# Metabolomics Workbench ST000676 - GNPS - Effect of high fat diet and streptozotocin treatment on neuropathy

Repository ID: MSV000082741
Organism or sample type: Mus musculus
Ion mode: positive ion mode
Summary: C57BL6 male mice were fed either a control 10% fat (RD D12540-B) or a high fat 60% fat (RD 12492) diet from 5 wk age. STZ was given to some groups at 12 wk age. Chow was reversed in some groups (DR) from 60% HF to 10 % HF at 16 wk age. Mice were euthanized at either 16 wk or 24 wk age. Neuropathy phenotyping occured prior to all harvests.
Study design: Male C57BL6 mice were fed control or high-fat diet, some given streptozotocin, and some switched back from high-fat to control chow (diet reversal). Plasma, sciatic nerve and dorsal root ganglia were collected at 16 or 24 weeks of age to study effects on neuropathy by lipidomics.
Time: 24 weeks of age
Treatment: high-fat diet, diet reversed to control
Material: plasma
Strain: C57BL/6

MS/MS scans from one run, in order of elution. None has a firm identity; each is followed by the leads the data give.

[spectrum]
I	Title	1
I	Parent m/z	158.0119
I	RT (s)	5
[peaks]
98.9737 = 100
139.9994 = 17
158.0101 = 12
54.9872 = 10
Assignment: Reads as inorganic or metal-containing ion.

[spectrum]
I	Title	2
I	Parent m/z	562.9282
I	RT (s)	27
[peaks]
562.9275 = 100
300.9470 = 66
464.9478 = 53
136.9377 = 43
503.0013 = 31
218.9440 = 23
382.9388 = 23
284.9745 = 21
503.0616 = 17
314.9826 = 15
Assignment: Reads as inorganic or metal-containing ion. This scan alone may not settle the call.

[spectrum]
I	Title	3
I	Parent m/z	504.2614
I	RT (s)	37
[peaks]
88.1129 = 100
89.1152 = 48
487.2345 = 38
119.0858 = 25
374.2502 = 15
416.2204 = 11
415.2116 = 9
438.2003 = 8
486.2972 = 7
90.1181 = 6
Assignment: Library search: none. No confident formula. Mass differences fit NH3 to 487.2345. By mass alone: 119.0858 C9H11+, 88.1129 C5H14N+.

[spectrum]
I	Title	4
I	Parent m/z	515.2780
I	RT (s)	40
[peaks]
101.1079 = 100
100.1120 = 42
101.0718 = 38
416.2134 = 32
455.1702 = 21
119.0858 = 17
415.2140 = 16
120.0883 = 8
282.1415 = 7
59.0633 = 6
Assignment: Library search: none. No confident formula. By mass alone: 119.0858 C9H11+, 101.1079 C5H13N2+, 101.0718 C4H9N2O+, 100.1120 C6H14N+.

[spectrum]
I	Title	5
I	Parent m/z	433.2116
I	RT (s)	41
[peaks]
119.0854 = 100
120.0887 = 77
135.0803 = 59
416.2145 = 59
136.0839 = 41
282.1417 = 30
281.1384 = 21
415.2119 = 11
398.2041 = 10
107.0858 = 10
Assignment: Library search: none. No confident formula. By mass alone: 119.0854 C9H11+, 107.0858 C8H11+.

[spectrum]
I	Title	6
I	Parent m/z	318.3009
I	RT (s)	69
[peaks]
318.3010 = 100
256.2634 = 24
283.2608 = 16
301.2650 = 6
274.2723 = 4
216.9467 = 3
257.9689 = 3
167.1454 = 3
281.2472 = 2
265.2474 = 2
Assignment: Tentative composition C18H40NO3+.

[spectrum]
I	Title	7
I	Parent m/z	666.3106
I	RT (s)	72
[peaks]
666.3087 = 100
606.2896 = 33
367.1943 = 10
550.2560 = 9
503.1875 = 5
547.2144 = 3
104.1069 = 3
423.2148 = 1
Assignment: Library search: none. No confident formula. Mass differences fit C2H4O2 to 606.2896. By mass alone: 104.1069 C5H14NO+.

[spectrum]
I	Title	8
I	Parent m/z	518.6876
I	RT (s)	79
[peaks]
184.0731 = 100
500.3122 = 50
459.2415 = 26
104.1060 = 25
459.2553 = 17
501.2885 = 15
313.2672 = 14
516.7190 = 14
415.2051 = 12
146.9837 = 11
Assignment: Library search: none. No confident formula. By mass alone: 104.1060 C5H14NO+.

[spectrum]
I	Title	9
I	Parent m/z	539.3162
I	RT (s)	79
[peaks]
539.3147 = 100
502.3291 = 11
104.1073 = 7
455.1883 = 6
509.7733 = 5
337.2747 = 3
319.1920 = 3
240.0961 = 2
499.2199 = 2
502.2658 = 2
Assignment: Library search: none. No confident formula. By mass alone: 104.1073 C5H14NO+.

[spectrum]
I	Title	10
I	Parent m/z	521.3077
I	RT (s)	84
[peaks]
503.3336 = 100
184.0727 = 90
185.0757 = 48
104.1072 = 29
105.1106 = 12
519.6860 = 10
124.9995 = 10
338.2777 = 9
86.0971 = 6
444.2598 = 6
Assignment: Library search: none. No confident formula. By mass alone: 104.1072 C5H14NO+, 86.0971 C5H12N+.

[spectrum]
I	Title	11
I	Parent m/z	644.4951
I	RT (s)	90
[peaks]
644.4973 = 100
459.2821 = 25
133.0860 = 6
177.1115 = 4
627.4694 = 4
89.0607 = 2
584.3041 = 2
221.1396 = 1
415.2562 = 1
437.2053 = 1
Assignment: Tentatively CCCCCCCCCCCCOCCOCCOCCOCCOCCOCCOCCOCCOCCOCCO or a related isomer (C32H66O11, [M+NH4]+).
Annotated peaks: 644.4973: precursor; 627.4694: C32H67O11+ (NH3 lost); 459.2821: C20H43O11+; 415.2562: C18H39O10+; 221.1396: C10H21O5+; 177.1115: C8H17O4+; 133.0860: C6H13O3+; 89.0607: C4H9O2+
Chance of each structure for C32H66O11 [M+NH4]+: CCCCCCCCCCCCOCCOCCOCCOCCOCCOCCOCCOCCOCCOCCO, p=0.35; CCCCCCCCCCC(C)OCCOCCOCCOCCOCCOCCOCCOCCOCCOCCO (in silico), p=0.03; none of these, p=0.62

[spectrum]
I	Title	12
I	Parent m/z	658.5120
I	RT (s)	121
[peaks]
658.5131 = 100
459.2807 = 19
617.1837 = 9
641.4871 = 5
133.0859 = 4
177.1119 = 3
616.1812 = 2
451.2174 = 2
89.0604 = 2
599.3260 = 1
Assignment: Tentative composition C33H72NO11+.
Annotated peaks: 658.5131: precursor; 641.4871: C33H69O11+ (NH3 lost); 459.2807: C20H43O11+; 177.1119: C8H17O4+; 133.0859: C6H13O3+; 89.0604: C4H9O2+
Chance of each structure for C33H68O11 [M+NH4]+: CCCCCCCCCCCC(C)OCCOCCOCCOCCOCCOCCOCCOCCOCCOCCO, p=0.28; C13-Alcohol-10-ethoxylate, CCCCCCCCCCCCCOCCOCCOCCOCCOCCOCCOCCOCCOCCOCCO, p=0.10; none of these, p=0.62

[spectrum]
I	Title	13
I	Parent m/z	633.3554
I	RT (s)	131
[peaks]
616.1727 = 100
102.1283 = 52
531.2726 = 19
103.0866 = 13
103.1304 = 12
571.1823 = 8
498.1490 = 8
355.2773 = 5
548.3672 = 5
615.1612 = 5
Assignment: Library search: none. No confident formula. By mass alone: 103.0866 C4H11N2O+, 102.1283 C6H16N+.

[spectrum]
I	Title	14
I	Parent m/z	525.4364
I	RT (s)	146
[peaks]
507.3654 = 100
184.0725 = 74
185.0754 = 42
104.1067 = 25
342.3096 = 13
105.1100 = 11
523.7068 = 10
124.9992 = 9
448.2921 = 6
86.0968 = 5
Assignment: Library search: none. No confident formula. By mass alone: 104.1067 C5H14NO+, 86.0968 C5H12N+.

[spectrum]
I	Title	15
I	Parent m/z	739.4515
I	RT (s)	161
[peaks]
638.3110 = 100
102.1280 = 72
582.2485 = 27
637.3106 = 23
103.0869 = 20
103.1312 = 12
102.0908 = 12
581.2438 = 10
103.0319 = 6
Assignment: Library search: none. No confident formula. By mass alone: 103.0869 C4H11N2O+, 102.1280 C6H16N+.

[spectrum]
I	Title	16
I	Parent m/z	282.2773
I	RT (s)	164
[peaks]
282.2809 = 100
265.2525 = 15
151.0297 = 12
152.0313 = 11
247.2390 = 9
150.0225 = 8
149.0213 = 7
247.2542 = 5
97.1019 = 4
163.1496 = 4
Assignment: Tentative composition C18H36NO+.

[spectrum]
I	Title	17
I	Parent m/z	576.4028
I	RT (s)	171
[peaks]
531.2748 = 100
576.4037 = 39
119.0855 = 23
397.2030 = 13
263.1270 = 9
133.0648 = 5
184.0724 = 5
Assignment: Tentative composition C30H59NO7P+.

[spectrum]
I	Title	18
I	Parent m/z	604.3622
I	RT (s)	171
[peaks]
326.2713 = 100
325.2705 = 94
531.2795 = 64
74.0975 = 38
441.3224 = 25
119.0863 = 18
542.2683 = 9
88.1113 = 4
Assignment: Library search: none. No confident formula. By mass alone: 119.0863 C9H11+, 74.0975 C4H12N+.

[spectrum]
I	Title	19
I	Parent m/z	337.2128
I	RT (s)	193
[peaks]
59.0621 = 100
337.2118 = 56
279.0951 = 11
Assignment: Tentative composition C18H29N2O4+. Some main peaks are unassigned, so the spectrum may be mixed.

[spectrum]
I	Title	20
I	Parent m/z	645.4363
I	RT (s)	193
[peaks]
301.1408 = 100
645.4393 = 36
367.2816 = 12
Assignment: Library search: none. Ranked ion formulas (unconfirmed): C36H62NaO8+ 0.19.

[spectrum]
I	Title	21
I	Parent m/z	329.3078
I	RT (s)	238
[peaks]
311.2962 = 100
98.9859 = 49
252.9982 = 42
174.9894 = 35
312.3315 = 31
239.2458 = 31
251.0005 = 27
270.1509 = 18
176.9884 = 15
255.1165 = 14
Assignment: Ion C20H41O3+, likely [M+H]+ of C20H40O3; structure open.

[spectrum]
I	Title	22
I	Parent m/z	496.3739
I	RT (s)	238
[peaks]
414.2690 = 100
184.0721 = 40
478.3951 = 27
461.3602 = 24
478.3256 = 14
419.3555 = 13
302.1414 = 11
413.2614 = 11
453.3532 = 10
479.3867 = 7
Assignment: Tentative composition C25H55NO6P+.

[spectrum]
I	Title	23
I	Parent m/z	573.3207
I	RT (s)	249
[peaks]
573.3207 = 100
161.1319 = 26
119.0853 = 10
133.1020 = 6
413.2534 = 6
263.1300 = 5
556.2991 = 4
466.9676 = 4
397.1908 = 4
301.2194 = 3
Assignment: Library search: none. No confident formula. By mass alone: 161.1319 C12H17+, 133.1020 C10H13+, 119.0853 C9H11+.

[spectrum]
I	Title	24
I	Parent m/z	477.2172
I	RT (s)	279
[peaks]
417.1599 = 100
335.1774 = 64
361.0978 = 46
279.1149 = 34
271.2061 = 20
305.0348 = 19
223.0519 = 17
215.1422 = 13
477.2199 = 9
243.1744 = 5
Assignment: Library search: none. Ranked ion formulas (unconfirmed): C29H34O4P+ 0.66. Top candidate: [M+H]+ of C29H33O4P. Under C29H34O4P+: fragment formulas: 417.1599 C26H26O3P+, 361.0978 C22H18O3P+, 305.0348 C18H10O3P+, 271.2061 C19H27O+, 243.1744 C17H23O+, 223.0519 C11H12O3P+, 215.1422 C15H19O+.

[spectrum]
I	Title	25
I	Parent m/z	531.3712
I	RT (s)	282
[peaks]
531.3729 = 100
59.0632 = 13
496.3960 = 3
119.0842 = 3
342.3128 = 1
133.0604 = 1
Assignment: Tentative composition C31H52N2O3P+. Another ion of the same compound would help confirm this.

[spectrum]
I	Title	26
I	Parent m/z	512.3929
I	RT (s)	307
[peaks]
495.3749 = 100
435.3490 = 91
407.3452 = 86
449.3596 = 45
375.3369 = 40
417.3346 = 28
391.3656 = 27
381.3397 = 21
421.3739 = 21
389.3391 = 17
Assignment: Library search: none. No confident formula.

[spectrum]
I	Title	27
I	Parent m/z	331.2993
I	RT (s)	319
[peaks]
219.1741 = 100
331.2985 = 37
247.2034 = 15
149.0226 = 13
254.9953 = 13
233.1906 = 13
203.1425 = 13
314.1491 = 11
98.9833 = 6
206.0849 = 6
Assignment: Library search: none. Ranked ion formulas (unconfirmed): C23H39O+ 0.11.

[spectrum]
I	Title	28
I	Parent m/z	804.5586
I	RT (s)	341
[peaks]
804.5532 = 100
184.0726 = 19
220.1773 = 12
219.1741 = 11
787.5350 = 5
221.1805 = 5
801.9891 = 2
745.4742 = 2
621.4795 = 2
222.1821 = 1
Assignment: Likely the lipid PC 38:7 (C46H78NO8P, [M+H]+). Another ion of the same compound would help confirm this.
Annotated peaks: 804.5532: precursor; 219.1741: C15H23O+; 184.0726: C5H15NO4P+

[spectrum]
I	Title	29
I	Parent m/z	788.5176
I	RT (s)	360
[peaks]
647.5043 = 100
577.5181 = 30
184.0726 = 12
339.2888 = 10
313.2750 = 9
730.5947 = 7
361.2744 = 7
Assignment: Tentative composition C45H75NO8P+.
Annotated peaks: 647.5043: C43H67O4+; 577.5181: C37H69O4+; 361.2744: C23H37O3+; 339.2888: C21H39O3+; 313.2750: C19H37O3+; 184.0726: C5H15NO4P+

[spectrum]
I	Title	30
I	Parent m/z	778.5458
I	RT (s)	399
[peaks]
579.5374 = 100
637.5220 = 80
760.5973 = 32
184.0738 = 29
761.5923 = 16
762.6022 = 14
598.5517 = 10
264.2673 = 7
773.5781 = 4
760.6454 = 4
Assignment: Tentative composition C44H77NO8P+. This scan alone may not settle the call.
Annotated peaks: 637.5220: C42H69O4+; 264.2673: C18H34N+; 184.0738: C5H15NO4P+

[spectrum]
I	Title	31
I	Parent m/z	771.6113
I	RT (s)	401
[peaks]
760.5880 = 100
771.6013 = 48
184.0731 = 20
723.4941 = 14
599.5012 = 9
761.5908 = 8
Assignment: Tentative composition C46H84NaO7+. Another ion of the same compound would help confirm this. Some main peaks are unassigned, so the spectrum may be mixed.

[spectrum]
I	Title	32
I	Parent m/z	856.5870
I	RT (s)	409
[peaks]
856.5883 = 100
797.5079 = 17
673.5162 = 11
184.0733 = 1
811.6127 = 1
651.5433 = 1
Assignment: Ion C48H84NNaO8P+, likely [M+Na]+ of C48H84NO8P; structure open. Likely class: Glycerophospholipids.
Annotated peaks: 856.5883: precursor; 797.5079: C45H75NaO8P+ (C3H9N lost)

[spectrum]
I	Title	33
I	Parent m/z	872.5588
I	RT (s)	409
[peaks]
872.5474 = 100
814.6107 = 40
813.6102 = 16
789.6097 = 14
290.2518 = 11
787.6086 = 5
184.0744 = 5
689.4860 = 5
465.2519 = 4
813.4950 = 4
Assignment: Tentative composition C48H84KNO8P+. Another ion of the same compound would help confirm this.

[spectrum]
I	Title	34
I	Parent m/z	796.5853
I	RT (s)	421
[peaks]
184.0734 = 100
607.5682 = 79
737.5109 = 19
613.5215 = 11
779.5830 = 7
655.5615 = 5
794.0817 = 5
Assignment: Tentative composition C45H83NO8P+.
Annotated peaks: 737.5109: C42H74O8P+ (C3H9N lost); 655.5615: C43H75O4+; 184.0734: C5H15NO4P+
